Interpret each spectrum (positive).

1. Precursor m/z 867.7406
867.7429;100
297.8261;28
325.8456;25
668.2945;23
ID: Ion formula C54H100NaO6+; adduct and structure open. Another ion of the same compound would help confirm this.

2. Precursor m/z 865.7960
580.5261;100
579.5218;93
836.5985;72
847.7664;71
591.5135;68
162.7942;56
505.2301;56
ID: Ion formula probably C53H105N2O6+. Another ion of the same compound would help confirm this.

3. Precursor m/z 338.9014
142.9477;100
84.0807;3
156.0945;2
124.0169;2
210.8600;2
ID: Reads as inorganic or metal-containing ion.

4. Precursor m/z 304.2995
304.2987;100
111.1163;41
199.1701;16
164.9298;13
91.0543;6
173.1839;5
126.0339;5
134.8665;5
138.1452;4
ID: Ion formula C21H38N+; adduct and structure open.

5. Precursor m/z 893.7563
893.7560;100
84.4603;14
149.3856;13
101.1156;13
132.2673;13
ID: Ion formula C56H102NaO6+; adduct and structure open. Another ion of the same compound would help confirm this.

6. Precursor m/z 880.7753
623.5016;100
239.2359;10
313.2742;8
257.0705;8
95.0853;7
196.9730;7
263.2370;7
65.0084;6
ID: Ion formula probably C57H102NO5+.
Peaks:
95.0853: C7H11+
239.2359: C16H31O+
263.2370: C18H31O+
313.2742: C19H37O3+
623.5016: C41H67O4+

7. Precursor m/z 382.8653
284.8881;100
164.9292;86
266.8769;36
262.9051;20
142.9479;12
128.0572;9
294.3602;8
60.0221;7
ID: Reads as inorganic or metal-containing ion.

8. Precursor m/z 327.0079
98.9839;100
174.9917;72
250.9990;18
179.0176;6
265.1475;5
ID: Ion formula probably C9H19Cl3O4P+.
Possible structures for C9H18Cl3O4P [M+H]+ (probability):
Tris(2-chloropropyl) phosphate, CC(Cl)COP(=O)(OCC(C)Cl)OCC(C)Cl (39%)
Tris(1-chloro-2-propyl)phosphate, CC(CCl)OP(=O)(OC(C)CCl)OC(C)CCl (17%)
bis(1-chloropropan-2-yl) 2-chloropropyl phosphate, CC(Cl)COP(=O)(OC(C)CCl)OC(C)CCl (6%)
1-chloropropan-2-yl bis(2-chloropropyl) phosphate, CC(Cl)COP(=O)(OCC(C)Cl)OC(C)CCl (4%)
Tris(3-chloropropyl) phosphate, O=P(OCCCCl)(OCCCCl)OCCCCl (4%)
something else (30%)

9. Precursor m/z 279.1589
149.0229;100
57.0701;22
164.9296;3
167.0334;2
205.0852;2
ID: Tentatively Dibutyl phthalate, CCCCOC(=O)c1ccccc1C(=O)OCCCC or a related isomer (C16H22O4, [M+H]+).
Peaks:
57.0701: C4H9+
149.0229: C8H5O3+
Possible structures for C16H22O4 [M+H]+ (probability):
Dibutyl phthalate, CCCCOC(=O)c1ccccc1C(=O)OCCCC (55%)
Diisobutyl phthalate, CC(C)COC(=O)c1ccccc1C(=O)OCC(C)C (11%)
something else (34%)

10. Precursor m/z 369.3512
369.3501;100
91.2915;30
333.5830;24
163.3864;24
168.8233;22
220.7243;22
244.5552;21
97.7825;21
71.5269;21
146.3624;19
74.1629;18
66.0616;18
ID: Ion formula C27H45+; adduct and structure open. A better scan would help confirm this. Some main peaks are unassigned, so the spectrum may be mixed.

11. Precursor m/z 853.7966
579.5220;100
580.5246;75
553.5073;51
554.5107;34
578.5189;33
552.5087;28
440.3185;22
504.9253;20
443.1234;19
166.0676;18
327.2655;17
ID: Ion formula probably C52H105N2O6+. Another ion of the same compound would help confirm this.
Peaks:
554.5107: C34H68NO4+

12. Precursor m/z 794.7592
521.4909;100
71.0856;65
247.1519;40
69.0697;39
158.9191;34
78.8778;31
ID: Ion C50H100NO5+, likely [M+NH4]+ of C50H96O5; structure open.
Peaks:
69.0697: C5H9+
71.0856: C5H11+
521.4909: C34H65O3+
Possible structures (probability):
CCCCCCCCC(CCCCCCCC)OC(=O)CCCCCCCN(CCCCO)CCCCCCCC(=O)OCCC(CCCCC)CCCCC as [M+H]+ (6%)
(2-hexadecanoyloxy-3-oxooctadecyl) hexadecanoate, CCCCCCCCCCCCCCCC(=O)OCC(OC(=O)CCCCCCCCCCCCCCC)C(=O)CCCCCCCCCCCCCCC as [M+NH4]+ (5%)
something else (89%)

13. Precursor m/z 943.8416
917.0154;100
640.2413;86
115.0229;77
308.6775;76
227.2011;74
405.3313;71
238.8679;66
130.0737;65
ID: Ion formula probably C59H111N2O6+. Another ion of the same compound would help confirm this. Some main peaks are unassigned, so the spectrum may be mixed.

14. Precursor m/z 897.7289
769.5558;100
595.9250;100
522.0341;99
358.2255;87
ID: Ion formula C55H102KO6+; adduct and structure open. Another ion of the same compound would help confirm this. Some main peaks are unassigned, so the spectrum may be mixed.

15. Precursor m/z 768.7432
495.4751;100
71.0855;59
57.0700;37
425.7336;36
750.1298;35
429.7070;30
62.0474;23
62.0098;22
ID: Ion C48H98NO5+, likely [M+NH4]+ of C48H94O5; structure open.
Peaks:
57.0700: C4H9+
71.0855: C5H11+
495.4751: C32H63O3+
Possible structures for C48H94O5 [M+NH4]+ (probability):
bis(2-hexyldecyl) 7-(3-hydroxypropyl)tridecanedioate, CCCCCCCCC(CCCCCC)COC(=O)CCCCCC(CCCO)CCCCCC(=O)OCC(CCCCCC)CCCCCCCC (17%)
something else (83%)

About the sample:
Organism: Homo sapiens
Mass spectrometer: Thermo Q Exactive Orbitrap
Preparation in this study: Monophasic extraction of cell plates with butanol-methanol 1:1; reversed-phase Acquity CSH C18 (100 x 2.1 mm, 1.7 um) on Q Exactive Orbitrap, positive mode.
Material: prostate cancer cells
Genotype: THEM6 overexpression
Strain: CWR22res
Extract: butanol-methanol 1:1
This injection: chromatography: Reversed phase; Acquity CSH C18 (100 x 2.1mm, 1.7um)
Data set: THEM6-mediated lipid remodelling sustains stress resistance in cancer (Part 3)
